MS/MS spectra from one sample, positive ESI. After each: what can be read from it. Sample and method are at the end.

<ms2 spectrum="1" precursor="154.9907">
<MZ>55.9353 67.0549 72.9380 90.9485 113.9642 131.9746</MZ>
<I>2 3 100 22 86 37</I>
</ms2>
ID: Likely inorganic or metal-containing ion. Observed at 17.0 min.

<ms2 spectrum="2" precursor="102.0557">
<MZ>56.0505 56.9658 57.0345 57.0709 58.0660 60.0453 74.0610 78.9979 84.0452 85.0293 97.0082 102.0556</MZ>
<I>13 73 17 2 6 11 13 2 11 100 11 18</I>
<assignment>"C3H6N+ (loss of CH2O2)" "" "C3H5O+ (loss of CH3NO)" "" "C3H8N+ (loss of CO2)" "C2H6NO+ (loss of C2H2O)" "C3H8NO+ (loss of CO)" "" "C4H6NO+ (loss of H2O)" "C4H5O2+ (loss of NH3)" "" "C4H8NO2+ precursor"</assignment>
</ms2>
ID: Likely formula C4H7NO2 ([M+H]+, ion C4H8NO2+). Observed at 16.9 min.
Candidates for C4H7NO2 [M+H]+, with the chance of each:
- Acetoacetamide, CC(=O)CC(N)=O: 17%
- not listed: 83%

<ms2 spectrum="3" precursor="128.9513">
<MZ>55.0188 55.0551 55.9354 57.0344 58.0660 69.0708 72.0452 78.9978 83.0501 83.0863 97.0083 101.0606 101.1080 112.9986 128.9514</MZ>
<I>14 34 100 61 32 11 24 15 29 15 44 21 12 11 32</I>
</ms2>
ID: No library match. Formula: undetermined. Observed at 17.0 min.

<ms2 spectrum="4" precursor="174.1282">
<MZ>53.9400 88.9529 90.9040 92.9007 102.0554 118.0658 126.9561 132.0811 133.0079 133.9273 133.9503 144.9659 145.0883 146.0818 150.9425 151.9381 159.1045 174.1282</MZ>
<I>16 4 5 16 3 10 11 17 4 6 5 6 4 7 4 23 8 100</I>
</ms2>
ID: Ion formula C12H16N+; adduct and structure open. Observed at 17.0 min.

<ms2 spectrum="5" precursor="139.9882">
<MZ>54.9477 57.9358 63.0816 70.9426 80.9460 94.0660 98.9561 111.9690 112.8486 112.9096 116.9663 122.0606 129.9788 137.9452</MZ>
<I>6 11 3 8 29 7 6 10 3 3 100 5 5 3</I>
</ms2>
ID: Likely inorganic or metal-containing ion. Observed at 17.0 min.

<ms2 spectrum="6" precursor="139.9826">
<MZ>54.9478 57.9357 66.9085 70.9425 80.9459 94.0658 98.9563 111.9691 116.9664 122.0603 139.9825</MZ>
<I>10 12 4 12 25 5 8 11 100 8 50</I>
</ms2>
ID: Likely inorganic or metal-containing ion. Observed at 16.9 min.

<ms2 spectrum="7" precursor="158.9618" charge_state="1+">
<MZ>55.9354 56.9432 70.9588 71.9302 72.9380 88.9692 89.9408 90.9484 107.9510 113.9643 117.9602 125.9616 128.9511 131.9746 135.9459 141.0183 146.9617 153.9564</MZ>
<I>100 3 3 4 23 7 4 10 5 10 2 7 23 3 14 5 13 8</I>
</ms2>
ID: Likely inorganic or metal-containing ion. Observed at 17.0 min.

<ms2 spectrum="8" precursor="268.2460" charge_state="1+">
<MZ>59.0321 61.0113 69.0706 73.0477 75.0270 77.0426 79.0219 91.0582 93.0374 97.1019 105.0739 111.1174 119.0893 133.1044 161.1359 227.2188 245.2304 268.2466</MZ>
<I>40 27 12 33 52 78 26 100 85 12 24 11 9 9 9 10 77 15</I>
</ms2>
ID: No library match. Formula: undetermined. Observed at 17.0 min.

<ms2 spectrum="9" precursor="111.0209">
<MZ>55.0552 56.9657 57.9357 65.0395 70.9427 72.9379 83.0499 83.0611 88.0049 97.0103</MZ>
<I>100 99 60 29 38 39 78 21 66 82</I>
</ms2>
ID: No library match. Formula: undetermined. Observed at 17.0 min.

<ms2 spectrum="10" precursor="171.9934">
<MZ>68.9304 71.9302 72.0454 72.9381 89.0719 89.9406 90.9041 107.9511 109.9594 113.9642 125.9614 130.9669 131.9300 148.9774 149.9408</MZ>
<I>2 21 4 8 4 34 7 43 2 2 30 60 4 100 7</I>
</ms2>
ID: Likely inorganic or metal-containing ion. Observed at 17.0 min.

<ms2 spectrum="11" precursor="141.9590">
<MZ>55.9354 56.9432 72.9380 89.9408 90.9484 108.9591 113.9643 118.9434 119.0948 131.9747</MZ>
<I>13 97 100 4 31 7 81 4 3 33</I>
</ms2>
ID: Likely inorganic or metal-containing ion. Observed at 17.0 min.

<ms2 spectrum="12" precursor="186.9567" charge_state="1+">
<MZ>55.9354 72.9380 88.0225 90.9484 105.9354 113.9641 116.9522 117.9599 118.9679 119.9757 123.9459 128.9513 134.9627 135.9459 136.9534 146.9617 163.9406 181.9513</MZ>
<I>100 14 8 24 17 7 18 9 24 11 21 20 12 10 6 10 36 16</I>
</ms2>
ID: Likely inorganic or metal-containing ion. Observed at 17.0 min.

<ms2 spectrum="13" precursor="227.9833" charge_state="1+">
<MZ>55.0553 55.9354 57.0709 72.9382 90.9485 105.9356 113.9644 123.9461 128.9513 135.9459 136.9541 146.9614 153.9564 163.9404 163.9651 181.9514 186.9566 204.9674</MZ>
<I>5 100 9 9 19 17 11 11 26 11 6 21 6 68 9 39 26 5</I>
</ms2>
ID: Likely inorganic or metal-containing ion. Observed at 17.0 min.

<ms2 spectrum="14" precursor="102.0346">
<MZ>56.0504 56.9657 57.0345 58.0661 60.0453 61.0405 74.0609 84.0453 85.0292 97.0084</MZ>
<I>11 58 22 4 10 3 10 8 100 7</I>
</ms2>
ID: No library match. Formula: undetermined. Observed at 17.0 min.

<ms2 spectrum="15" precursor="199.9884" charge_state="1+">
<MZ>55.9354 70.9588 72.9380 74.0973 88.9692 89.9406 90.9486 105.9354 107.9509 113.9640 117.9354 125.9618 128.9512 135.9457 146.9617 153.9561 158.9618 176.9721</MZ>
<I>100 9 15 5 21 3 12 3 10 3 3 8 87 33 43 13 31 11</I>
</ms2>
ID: Likely inorganic or metal-containing ion. Observed at 17.0 min.

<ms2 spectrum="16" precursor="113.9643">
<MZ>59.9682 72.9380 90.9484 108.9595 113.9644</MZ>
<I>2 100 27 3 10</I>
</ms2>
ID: Probably not a sample metabolite as such: iron adduct ion, FeC2H4NO+. This scan alone may not settle the call. Observed at 16.9 min.

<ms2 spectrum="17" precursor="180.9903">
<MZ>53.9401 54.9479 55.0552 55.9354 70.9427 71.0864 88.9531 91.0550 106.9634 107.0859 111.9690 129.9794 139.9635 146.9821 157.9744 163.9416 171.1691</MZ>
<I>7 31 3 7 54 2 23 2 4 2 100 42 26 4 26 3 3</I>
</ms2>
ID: Likely inorganic or metal-containing ion. Observed at 17.0 min.

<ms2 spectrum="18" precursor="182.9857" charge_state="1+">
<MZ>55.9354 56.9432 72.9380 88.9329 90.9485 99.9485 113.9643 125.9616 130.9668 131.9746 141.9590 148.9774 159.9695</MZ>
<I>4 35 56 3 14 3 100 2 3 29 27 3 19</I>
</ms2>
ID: Likely inorganic or metal-containing ion. Observed at 16.9 min.

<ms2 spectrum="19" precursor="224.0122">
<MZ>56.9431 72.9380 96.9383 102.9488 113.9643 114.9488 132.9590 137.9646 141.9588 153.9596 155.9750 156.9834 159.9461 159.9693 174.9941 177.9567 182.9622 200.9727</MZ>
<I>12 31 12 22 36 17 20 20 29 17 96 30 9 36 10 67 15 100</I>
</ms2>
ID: Likely inorganic or metal-containing ion. Observed at 17.0 min.

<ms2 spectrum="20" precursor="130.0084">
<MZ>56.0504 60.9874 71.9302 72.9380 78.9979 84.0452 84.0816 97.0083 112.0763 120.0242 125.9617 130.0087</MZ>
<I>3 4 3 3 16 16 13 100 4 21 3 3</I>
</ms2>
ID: Probably not a sample metabolite as such: aluminium adduct ion, AlC3H5NO3+. Observed at 17.0 min.

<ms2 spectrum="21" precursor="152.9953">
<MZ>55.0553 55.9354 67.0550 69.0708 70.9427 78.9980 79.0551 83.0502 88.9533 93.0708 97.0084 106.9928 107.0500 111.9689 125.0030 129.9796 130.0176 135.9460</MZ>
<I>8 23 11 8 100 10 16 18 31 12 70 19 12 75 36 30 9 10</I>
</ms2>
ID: Ion formula probably C5H6KO3+. Another ion of the same compound would help confirm this. Much of the strong signal is not assigned to this ion. Observed at 17.0 min.

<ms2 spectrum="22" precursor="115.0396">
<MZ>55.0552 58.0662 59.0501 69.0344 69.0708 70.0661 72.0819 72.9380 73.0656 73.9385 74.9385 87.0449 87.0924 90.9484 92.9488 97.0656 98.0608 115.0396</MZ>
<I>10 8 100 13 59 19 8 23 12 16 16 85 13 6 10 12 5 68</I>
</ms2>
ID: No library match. Formula: undetermined. Precursor loses CO to 87.0449, CH2O2 to 69.0344. Fragments with one fitting formula: 87.0449 C4H7O2+, 69.0344 C4H5O+, 59.0501 C3H7O+, 55.0552 C4H7+. Observed at 17.0 min.

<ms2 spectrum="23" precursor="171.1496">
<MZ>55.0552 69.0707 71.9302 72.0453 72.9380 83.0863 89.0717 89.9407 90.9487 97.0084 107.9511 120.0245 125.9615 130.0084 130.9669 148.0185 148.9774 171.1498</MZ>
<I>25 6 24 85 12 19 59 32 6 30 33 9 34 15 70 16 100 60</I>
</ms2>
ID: Ion formula probably C9H19N2O+. Much of the strong signal is not assigned to this ion. Observed at 17.0 min.

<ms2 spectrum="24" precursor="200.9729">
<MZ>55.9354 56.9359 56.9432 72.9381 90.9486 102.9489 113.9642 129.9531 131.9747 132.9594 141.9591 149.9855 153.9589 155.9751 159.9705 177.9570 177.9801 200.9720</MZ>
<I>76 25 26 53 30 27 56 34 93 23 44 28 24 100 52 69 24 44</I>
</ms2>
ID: Likely inorganic or metal-containing ion. Observed at 16.9 min.

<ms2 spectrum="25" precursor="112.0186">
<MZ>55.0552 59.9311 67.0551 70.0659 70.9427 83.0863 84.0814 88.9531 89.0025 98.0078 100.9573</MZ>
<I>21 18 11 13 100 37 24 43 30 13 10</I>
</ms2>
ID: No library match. Formula: undetermined. Observed at 17.0 min.

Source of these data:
Species: Mus musculus domesticus
MS platform: Q Exactive
Material: serum
Study: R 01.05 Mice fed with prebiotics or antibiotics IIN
Tags: Mice serum, antibiotics, prebiotics
Accession: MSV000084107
